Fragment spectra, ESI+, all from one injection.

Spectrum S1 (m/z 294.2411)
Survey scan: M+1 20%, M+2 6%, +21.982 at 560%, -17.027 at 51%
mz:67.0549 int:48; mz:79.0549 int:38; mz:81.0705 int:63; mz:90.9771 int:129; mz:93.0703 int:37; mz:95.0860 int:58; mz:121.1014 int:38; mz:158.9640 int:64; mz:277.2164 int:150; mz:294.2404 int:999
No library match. No confident formula. Precursor loses NH3 to 277.2164. Fragments with one fitting formula: 121.1014 C9H13+, 93.0703 C7H9+, 81.0705 C6H9+, 79.0549 C6H7+, 67.0549 C5H7+. It comes off at 7.2 min. Collision energy 40.

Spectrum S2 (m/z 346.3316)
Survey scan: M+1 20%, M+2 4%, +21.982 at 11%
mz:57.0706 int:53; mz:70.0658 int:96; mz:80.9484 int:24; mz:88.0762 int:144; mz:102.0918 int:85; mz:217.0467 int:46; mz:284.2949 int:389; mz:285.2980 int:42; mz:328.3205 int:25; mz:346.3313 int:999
Tentatively 2-[2-(2-hydroxyethoxy)ethyl-tetradecylamino]ethanol, CCCCCCCCCCCCCCN(CCO)CCOCCO or a related isomer (C20H43NO3, [M+H]+). It comes off at 7.2 min. Collision energy 40.
Structure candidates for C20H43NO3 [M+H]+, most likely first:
- 2-[2-(2-hydroxyethoxy)ethyl-tetradecylamino]ethanol, CCCCCCCCCCCCCCN(CCO)CCOCCO, p=0.52
- something else, p=0.48
Peak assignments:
- 346.3313: precursor
- 328.3205: C20H42NO2+ (H2O lost)
- 284.2949: C18H38NO+ (C2H6O2 lost)
- 102.0918: C5H12NO+
- 88.0762: C4H10NO+
- 70.0658: C4H8N+
- 57.0706: C4H9+

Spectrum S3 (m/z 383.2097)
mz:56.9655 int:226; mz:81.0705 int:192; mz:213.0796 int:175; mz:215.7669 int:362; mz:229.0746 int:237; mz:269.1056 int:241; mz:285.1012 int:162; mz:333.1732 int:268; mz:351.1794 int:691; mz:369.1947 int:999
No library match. No confident formula. Fragments with one fitting formula: 81.0705 C6H9+. The spectrum may be mixed. It comes off at 7.1 min. Collision energy 40.

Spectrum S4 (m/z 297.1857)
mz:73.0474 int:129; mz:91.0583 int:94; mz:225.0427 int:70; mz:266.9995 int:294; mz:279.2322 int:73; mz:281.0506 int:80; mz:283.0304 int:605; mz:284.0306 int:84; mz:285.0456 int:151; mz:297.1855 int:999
Probably not a sample metabolite as such: magnesium adduct ion, MgC14H29N2OS+. This scan alone may not settle the call. The spectrum may be mixed. It comes off at 7.2 min. Collision energy 40.

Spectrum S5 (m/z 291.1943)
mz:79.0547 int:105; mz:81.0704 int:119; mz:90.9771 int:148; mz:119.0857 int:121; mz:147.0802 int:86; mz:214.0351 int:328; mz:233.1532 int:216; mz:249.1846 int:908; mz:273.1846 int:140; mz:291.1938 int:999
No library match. No confident formula. Precursor loses C2H2O to 249.1846. Fragments with one fitting formula: 119.0857 C9H11+, 81.0704 C6H9+, 79.0547 C6H7+. The spectrum may be mixed. It comes off at 7.1 min. Collision energy 40.

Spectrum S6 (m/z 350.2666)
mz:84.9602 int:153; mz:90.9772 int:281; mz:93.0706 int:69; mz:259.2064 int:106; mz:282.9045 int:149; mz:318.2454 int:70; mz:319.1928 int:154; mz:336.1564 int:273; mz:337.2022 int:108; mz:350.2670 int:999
Tentative composition C19H37NNaO3+. This ion alone may not settle the call. The spectrum may be mixed. It comes off at 7.2 min. Collision energy 40.

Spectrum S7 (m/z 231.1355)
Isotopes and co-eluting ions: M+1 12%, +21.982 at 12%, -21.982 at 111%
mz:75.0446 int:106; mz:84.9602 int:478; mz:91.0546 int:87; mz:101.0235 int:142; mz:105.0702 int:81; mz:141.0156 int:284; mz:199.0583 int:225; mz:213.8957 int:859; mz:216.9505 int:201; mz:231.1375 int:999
The ion is C13H20NaO2+. This ion alone may not settle the call. Some main peaks are unassigned, so the spectrum may be mixed. It comes off at 7.1 min. Collision energy 40.

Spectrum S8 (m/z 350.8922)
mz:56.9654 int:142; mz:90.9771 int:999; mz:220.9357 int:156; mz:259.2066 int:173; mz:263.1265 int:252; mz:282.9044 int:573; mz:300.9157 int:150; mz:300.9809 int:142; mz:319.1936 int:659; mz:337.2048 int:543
Reads as inorganic or metal-containing ion. The spectrum may be mixed. It comes off at 7.1 min. Collision energy 40.

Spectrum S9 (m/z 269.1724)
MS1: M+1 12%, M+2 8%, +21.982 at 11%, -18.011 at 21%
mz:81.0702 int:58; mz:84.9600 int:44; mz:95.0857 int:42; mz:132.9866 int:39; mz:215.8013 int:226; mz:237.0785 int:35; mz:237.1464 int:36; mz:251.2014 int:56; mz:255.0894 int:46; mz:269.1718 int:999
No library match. No confident formula. Precursor loses CH4O to 237.1464. It comes off at 7.2 min. Collision energy 40.

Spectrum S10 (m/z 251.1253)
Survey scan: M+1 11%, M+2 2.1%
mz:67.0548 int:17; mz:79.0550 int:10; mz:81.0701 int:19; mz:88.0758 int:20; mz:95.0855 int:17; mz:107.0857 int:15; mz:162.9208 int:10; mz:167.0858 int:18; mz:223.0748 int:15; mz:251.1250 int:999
Tentative composition C12H20NaO4+. It comes off at 7.1 min. Collision energy 40.

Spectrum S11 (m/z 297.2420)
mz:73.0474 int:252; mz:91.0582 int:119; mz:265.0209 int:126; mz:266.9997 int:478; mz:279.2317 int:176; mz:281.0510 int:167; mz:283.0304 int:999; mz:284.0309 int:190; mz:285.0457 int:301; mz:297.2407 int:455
The ion is C18H33O3+. This scan alone may not settle the call. The spectrum may be mixed. It comes off at 7.2 min. Collision energy 40.

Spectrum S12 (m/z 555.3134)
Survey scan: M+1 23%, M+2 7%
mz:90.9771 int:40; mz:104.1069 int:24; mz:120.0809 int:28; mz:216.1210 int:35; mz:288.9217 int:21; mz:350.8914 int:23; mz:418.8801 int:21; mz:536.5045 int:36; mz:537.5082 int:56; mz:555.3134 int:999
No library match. No confident formula. Fragments with one fitting formula: 120.0809 C8H10N+, 104.1069 C5H14NO+. It comes off at 7.2 min. Collision energy 40.

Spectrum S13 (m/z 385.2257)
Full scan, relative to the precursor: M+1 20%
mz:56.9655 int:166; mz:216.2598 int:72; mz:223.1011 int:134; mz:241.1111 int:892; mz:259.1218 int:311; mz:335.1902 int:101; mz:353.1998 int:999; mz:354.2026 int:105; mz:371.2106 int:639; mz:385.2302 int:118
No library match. Formula candidates: C17H39O5P2+ (65% of fragment height). Precursor loses CH4O to 353.1998. It comes off at 7.2 min. Collision energy 40.

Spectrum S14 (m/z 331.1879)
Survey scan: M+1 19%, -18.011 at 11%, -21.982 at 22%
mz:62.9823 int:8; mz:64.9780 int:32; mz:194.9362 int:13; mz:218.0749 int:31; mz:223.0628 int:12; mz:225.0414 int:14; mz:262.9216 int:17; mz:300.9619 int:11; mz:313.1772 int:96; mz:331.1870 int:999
Tentative composition C18H28NaO4+. It comes off at 7.1 min. Collision energy 40.

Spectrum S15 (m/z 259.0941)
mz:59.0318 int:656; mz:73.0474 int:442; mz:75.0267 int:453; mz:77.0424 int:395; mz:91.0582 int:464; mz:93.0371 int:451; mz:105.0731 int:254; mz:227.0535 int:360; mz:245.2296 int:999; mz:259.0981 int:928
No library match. No confident formula. The spectrum may be mixed. It comes off at 7.2 min. Collision energy 40.

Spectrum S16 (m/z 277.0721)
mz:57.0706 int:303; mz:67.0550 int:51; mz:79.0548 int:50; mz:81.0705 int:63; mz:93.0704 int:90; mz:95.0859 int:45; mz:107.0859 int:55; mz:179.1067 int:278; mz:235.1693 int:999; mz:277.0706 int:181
Tentative composition C14H13O6+. The call may need more than this one scan. The spectrum may be mixed. It comes off at 7.2 min. Collision energy 40.

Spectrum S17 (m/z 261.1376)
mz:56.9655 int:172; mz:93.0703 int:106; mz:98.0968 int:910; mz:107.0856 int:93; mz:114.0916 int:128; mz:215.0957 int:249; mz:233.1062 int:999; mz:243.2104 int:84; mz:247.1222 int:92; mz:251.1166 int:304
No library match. No confident formula. Precursor loses C2H4 to 233.1062. Fragments with one fitting formula: 114.0916 C6H12NO+, 107.0856 C8H11+, 98.0968 C6H12N+, 93.0703 C7H9+. The spectrum may be mixed. It comes off at 7.2 min. Collision energy 40.

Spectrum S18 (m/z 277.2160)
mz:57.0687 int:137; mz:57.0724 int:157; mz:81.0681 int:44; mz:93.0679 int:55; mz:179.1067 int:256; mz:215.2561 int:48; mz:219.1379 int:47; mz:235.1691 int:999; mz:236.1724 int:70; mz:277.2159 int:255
Tentatively the lipid FA 18:3;O (C18H30O3, [M+H-H2O]+). This scan alone may not settle the call. The spectrum may be mixed. It comes off at 7.2 min. Collision energy 40.
Peak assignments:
- 277.2159: precursor
- 235.1691: C15H23O2+ (C3H6 lost)
- 219.1379: C14H19O2+ (C4H10 lost)
- 179.1067: C11H15O2+ (C7H14 lost)

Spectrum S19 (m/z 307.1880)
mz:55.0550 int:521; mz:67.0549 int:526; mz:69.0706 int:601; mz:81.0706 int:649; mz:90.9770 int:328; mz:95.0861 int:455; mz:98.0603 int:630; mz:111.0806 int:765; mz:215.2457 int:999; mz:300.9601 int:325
Tentative composition C16H28NaO4+. This scan alone may not settle the call. The spectrum may be mixed. It comes off at 7.1 min. Collision energy 40.
Peak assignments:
- 111.0806: C7H11O+ (C9H17NaO3 lost)
- 95.0861: C7H11+
- 81.0706: C6H9+
- 69.0706: C5H9+
- 67.0549: C5H7+
- 55.0550: C4H7+

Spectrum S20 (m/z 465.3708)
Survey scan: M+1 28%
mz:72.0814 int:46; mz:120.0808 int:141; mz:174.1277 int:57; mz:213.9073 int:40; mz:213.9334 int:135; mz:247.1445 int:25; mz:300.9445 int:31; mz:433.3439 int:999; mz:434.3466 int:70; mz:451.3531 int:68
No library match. Formula candidates: C27H49N2O4+ (57% of fragment height). Fragments with one fitting formula: 174.1277 C12H16N+, 120.0808 C8H10N+. It comes off at 7.1 min. Collision energy 40.

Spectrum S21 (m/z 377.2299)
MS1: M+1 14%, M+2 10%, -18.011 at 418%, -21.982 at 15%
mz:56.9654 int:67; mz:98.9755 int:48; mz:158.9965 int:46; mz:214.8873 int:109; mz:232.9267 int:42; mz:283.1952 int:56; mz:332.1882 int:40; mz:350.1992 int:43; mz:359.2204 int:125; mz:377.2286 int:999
Tentative composition C20H34NaO5+. It comes off at 7.2 min. Collision energy 40.

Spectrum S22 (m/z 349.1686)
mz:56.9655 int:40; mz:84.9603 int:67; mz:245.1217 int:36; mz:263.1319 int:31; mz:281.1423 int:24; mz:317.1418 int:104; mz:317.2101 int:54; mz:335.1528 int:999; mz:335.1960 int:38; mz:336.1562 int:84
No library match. Formula candidates: C18H26N2O3P+ (58% of fragment height). The spectrum may be mixed. It comes off at 7.2 min. Collision energy 40.

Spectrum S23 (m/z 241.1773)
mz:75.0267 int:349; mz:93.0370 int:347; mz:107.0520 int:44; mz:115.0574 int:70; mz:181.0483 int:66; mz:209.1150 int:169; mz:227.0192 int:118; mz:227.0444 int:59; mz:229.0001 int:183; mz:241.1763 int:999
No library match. No confident formula. The spectrum may be mixed. It comes off at 7.1 min. Collision energy 40.

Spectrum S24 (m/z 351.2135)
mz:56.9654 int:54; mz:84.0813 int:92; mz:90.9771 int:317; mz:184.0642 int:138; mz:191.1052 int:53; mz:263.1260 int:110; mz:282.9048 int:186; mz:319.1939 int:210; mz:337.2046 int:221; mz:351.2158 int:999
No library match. No confident formula. Fragments with one fitting formula: 84.0813 C5H10N+. The spectrum may be mixed. It comes off at 7.1 min. Collision energy 40.

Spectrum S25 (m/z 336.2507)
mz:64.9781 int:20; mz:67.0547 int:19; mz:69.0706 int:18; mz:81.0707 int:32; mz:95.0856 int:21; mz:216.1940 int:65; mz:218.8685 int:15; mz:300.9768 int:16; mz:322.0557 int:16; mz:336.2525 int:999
Tentative composition C18H35NNaO3+. The call may need more than this one scan. The spectrum may be mixed. It comes off at 7.2 min. Collision energy 40.

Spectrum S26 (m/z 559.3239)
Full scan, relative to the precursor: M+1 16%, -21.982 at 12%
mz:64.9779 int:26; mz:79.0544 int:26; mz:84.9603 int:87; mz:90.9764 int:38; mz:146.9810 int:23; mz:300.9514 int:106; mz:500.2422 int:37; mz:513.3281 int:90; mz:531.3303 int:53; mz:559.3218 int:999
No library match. No confident formula. Precursor loses CO to 531.3303. Fragments with one fitting formula: 79.0544 C6H7+. It comes off at 7.1 min. Collision energy 40.

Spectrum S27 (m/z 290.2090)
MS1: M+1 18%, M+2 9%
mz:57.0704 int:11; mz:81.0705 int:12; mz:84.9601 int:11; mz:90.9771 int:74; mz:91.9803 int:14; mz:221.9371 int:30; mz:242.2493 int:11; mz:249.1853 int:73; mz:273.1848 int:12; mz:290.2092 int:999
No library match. No confident formula. Fragments with one fitting formula: 81.0705 C6H9+, 57.0704 C4H9+. It comes off at 7.2 min. Collision energy 40.

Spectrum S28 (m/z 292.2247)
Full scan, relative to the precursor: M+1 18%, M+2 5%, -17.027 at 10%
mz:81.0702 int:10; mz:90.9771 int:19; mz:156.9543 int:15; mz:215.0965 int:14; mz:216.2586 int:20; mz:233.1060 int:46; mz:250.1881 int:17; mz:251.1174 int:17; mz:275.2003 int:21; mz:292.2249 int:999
The ion is C16H31NNaO2+. This ion alone may not settle the call. It comes off at 7.2 min. Collision energy 40.

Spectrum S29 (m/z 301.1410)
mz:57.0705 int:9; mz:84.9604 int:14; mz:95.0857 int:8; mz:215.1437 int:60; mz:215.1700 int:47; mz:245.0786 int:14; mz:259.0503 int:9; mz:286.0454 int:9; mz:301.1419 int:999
Tentatively Dibutyl phthalate, CCCCOC(=O)c1ccccc1C(=O)OCCCC or a related isomer (C16H22O4, [M+Na]+). The spectrum may be mixed. It comes off at 7.1 min. Collision energy 40.
Structure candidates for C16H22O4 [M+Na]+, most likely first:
- Dibutyl phthalate, CCCCOC(=O)c1ccccc1C(=O)OCCCC, p=0.61
- Diisobutyl phthalate, CC(C)COC(=O)c1ccccc1C(=O)OCC(C)C, p=0.10
- something else, p=0.29
Peak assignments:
- 301.1419: precursor
- 245.0786: C12H14NaO4+ (C4H8 lost)
- 215.1437: C15H19O+ (CH3NaO3 lost)
- 95.0857: C7H11+
- 57.0705: C4H9+

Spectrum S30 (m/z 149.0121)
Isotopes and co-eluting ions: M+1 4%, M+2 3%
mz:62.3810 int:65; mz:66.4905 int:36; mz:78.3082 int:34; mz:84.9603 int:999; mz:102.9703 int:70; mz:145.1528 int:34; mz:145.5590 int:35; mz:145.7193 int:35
Probably not a sample metabolite as such: calcium adduct ion, CaC3H9O4+. This scan alone may not settle the call. It comes off at 7.1 min. Collision energy 40.

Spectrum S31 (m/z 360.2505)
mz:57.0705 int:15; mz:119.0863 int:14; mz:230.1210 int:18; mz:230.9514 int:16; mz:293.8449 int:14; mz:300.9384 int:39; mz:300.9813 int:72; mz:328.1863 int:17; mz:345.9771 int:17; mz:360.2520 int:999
Tentative composition C20H35NNaO3+. This ion alone may not settle the call. The spectrum may be mixed. It comes off at 7.2 min. Collision energy 40.

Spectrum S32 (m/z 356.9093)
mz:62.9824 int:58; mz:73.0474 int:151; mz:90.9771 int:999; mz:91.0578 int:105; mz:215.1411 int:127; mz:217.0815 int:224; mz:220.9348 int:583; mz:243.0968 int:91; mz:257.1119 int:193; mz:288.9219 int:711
Reads as inorganic or metal-containing ion. This scan alone may not settle the call. The spectrum may be mixed. It comes off at 7.2 min. Collision energy 40.

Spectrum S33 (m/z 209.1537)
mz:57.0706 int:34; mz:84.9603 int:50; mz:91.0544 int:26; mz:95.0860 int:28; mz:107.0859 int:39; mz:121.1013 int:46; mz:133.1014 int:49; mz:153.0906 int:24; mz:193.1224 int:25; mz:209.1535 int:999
The ion is C13H21O2+. The spectrum may be mixed. It comes off at 7.1 min. Collision energy 40.
Structure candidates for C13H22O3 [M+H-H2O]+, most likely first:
- Methyl dihydrojasmonate, CCCCCC1C(=O)CCC1CC(=O)OC, p=0.14
- something else, p=0.86
Peak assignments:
- 209.1535: precursor
- 193.1224: C12H17O2+ (CH4 lost)
- 153.0906: C9H13O2+ (C4H8 lost)
- 133.1014: C10H13+ (C3H8O2 lost)
- 121.1013: C9H13+ (C4H8O2 lost)
- 107.0859: C8H11+ (C5H10O2 lost)
- 95.0860: C7H11+ (C6H10O2 lost)
- 91.0544: C7H7+ (C6H14O2 lost)
- 57.0706: C4H9+ (C9H12O2 lost)

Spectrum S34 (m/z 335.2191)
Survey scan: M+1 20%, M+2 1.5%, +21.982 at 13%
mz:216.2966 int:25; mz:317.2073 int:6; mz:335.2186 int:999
Tentative composition C18H32NaO4+. This scan alone may not settle the call. It comes off at 7.1 min. Collision energy 40.

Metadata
Organism: Triticum aestivum
Acquired on: Thermo Q Exactive HF-X Orbitrap
Run details: method: positive polarity, C18; material: grain; extract: 80% methanol; strain: Zhengmai 7698; sample source: wheat grains; chromatography: Reversed phase; Thermo Hypersil GOLD C18 (100 x 2.1mm, 1.9um)
Dataset: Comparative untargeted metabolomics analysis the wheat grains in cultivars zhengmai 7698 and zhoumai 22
